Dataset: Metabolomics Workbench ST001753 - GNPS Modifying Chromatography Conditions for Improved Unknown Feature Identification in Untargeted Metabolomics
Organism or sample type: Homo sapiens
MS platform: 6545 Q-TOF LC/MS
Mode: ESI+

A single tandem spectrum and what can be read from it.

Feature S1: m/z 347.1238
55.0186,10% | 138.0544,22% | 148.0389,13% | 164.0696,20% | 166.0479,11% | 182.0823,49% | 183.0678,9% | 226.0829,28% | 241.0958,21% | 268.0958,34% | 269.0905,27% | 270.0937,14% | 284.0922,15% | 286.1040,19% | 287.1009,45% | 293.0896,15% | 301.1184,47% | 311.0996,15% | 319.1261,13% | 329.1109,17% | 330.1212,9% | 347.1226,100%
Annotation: Ion formula probably C17H19N2O6+. Estimated probability 0.79.
Peaks: 55.0186 = C3H3O+; 138.0544 = C7H8NO2+; 148.0389 = C8H6NO2+; 164.0696 = C9H10NO2+; 183.0678 = C12H9NO+•; 226.0829 = C11H14O5+•; 241.0958 = C14H13N2O2+; 268.0958 = C16H14NO3+ (loss of CH5NO3); 269.0905 = C15H13N2O3+ (loss of C2H6O3); 284.0922 = C16H14NO4+ (loss of CH5NO2); 287.1009 = C15H15N2O4+ (loss of C2H4O2); 293.0896 = C14H15NO6+•; 301.1184 = C16H17N2O4+ (loss of CH2O2); 330.1212 = C17H18N2O5+•; 347.1226 = precursor
